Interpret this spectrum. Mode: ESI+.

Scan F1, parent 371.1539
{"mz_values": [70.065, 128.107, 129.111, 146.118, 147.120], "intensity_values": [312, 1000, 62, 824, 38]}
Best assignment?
Small ions: 70.065 C4H8N+. Commonly read as 70.065 (proline immonium), though other structures fit. Formula candidates: C19H23N4O2S+ (91% of fragment height). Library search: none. Elutes at 1.2 min.

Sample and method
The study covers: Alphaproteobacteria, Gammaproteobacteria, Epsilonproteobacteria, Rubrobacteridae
Acquired on: maXis
Run details: method: C18 reversed phase, positive ESI, maXis QToF; extract: acetone extract of biomass; material: bacterial cells
Data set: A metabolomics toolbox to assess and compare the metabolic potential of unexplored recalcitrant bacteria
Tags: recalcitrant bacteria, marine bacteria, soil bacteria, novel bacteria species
